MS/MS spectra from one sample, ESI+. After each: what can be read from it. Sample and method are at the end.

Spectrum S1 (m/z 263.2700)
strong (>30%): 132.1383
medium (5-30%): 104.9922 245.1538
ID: Tentative composition C14H35N2O2+. Observed at 11.3 min.
Peak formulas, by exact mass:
132.1383 C7H18NO+

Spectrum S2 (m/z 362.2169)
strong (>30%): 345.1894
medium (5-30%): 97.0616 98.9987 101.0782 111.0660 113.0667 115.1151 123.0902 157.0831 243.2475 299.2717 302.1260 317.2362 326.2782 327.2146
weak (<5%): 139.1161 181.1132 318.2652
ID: The ion is C17H32NO7+. This scan alone may not settle the call. Observed at 11.3 min.

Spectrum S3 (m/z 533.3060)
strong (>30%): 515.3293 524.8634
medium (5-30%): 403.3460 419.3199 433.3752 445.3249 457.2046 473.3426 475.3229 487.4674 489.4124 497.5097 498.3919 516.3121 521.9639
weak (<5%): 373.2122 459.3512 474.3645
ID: Tentative composition C28H46NaO8+. This scan alone may not settle the call. Some main peaks are unassigned, so the spectrum may be mixed. Observed at 11.6 min.

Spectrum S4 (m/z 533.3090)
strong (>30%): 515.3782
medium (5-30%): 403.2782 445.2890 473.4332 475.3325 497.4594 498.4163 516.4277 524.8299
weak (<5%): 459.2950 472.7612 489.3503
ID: Tentative composition C30H45O8+. This scan alone may not settle the call. Some main peaks are unassigned, so the spectrum may be mixed. Observed at 10.7 min.

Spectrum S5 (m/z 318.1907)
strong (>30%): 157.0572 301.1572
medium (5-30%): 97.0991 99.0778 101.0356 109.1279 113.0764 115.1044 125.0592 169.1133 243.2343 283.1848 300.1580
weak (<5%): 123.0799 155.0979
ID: Tentative composition C15H28NO6+. This scan alone may not settle the call. Some main peaks are unassigned, so the spectrum may be mixed. Observed at 11.6 min.

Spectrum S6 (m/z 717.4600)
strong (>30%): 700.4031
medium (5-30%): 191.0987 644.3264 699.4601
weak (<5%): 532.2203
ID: Tentative composition C42H61N4O6+. This scan alone may not settle the call. Some main peaks are unassigned, so the spectrum may be mixed. Observed at 10.8 min.

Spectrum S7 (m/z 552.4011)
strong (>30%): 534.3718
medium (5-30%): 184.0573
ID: The ion is C28H59NO7P+. This scan alone may not settle the call. Observed at 11.1 min.

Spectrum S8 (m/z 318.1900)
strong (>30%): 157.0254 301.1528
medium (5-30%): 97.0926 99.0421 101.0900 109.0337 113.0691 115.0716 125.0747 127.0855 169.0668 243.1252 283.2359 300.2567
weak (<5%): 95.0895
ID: The ion is C15H28NO6+. This scan alone may not settle the call. Observed at 11.1 min.

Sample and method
Species: Homo sapiens
Acquired on: LTQ Velos ETD
Method: LC-MS/MS lipidomics, positive mode
Material: blood plasma
Study: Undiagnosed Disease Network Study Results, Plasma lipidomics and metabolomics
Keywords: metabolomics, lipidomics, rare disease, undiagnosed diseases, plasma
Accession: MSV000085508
